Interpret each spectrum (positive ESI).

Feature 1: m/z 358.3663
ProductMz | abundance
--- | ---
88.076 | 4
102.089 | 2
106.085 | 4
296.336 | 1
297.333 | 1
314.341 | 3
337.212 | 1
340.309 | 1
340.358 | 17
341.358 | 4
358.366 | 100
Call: Ion formula probably C22H48NO2+. This scan alone may not settle the call. RT = 7.0 min

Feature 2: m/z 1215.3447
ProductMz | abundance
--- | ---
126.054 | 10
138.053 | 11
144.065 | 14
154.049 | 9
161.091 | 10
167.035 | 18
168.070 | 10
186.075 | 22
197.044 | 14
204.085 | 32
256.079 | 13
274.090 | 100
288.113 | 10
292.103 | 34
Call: Fragments with one fitting formula: 161.091 C6H13N2O3+, 154.049 C7H8NO3+, 144.065 C6H10NO3+. RT = 5.1 min

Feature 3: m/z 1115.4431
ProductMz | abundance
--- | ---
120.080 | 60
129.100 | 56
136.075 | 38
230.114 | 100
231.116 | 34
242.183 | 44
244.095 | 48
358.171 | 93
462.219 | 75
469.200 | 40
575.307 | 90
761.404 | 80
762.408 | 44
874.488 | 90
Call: Fragments with one fitting formula: 120.080 C8H10N+. Often a marker: 120.080 (phenylalanine immonium); isomers are possible. RT = 5.2 min

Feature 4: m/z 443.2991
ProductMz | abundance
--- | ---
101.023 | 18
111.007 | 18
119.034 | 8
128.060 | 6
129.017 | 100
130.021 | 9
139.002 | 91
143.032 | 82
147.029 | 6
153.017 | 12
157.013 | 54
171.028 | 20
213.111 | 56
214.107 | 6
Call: Ion formula probably C24H43O7+. RT = 8.2 min.
Assigned peaks: 213.111: C11H17O4+; 171.028: C7H7O5+; 157.013: C6H5O5+; 153.017: C7H5O4+; 143.032: C6H7O4+; 129.017: C5H5O4+; 111.007: C5H3O3+; 101.023: C4H5O3+

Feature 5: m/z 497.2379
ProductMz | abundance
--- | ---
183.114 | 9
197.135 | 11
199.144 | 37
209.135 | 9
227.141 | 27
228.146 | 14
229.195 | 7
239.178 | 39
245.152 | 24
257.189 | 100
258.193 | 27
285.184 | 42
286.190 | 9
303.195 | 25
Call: C25H37O10+; most likely C25H36O10 as [M+H]+. No structure assigned. RT = 3.8 min.
Assigned peaks: 303.195: C19H27O3+; 285.184: C19H25O2+; 257.189: C18H25O+; 245.152: C16H21O2+; 239.178: C18H23+; 229.195: C17H25+; 227.141: C16H19O+

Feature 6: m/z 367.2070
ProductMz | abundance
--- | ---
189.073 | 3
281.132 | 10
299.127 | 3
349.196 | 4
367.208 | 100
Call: Ion formula probably C18H32NaO6+. RT = 3.9 min

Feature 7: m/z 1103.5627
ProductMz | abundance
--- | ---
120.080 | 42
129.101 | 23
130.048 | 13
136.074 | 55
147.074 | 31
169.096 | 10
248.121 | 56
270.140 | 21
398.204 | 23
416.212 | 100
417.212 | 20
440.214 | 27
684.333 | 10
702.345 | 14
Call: Fragments with one fitting formula: 130.048 C5H8NO3+, 120.080 C8H10N+. Often a marker: 120.080 (phenylalanine immonium); isomers are possible. RT = 5.9 min

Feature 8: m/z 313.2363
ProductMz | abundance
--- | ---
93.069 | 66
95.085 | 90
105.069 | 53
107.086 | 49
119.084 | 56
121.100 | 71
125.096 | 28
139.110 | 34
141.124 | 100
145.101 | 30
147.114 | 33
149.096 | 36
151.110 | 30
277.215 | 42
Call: Ion formula probably C18H33O4+. This ion alone may not settle the call. RT = 6.1 min.
Assigned peaks: 277.215: C18H29O2+ loss of 2 H2O; 145.101: C11H13+; 125.096: C8H13O+; 121.100: C9H13+; 119.084: C9H11+; 105.069: C8H9+; 95.085: C7H11+; 93.069: C7H9+

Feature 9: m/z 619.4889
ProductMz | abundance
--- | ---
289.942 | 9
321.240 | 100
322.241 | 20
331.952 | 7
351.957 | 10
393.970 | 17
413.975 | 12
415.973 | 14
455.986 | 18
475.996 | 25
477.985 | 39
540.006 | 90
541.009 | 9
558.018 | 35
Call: The ion is C36H68NaO6+. Some main peaks are unassigned, so the spectrum may be mixed. RT = 7.3 min

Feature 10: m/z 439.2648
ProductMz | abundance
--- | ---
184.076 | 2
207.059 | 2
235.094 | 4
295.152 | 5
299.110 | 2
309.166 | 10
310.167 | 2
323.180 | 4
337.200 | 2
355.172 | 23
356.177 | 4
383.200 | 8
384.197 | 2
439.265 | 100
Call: C22H40NaO7+; most likely C22H40O7 as [M+Na]+. No structure assigned. RT = 8.0 min.
Candidates for C22H40O7 [M+Na]+, with the chance of each: CCCCCCOC(=O)CC(O)(CC(=O)OCCCCCC)C(=O)OCCCC, p=10%; CCCCCCOC(=O)CC(O)(CC(=O)OCCCC)C(=O)OCCCCCC (in silico), p=9%; not listed, p=81%
Assigned peaks: 439.265: C22H40NaO7+ (precursor); 383.200: C18H32NaO7+ loss of C4H8; 355.172: C16H28NaO7+ loss of C6H12; 337.200: C19H29O5+; 323.180: C16H28NaO5+; 309.166: C15H26NaO5+

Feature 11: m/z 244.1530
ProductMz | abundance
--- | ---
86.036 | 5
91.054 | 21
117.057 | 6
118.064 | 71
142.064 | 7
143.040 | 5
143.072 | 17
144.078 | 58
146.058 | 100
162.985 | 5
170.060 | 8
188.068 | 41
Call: The ion is C12H22NO4+. RT = 1.2 min.
Assigned peaks: 143.072: C10H9N+•; 142.064: C10H8N+; 118.064: C8H8N+; 91.054: C7H7+

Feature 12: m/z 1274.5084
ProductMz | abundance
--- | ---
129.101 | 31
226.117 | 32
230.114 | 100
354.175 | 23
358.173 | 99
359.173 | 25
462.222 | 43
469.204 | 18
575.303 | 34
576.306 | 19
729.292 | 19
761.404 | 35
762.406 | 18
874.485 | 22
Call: Unassigned. RT = 5.2 min

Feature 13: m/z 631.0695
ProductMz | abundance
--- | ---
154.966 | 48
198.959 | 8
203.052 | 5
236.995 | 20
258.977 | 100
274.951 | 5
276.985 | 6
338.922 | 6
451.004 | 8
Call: Likely inorganic or metal-containing ion. RT = 0.5 min

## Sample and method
Organism: Homo sapiens
Mass spectrometer: maXis
Sample: material: plasma
Title: S aureus infection biomarkers
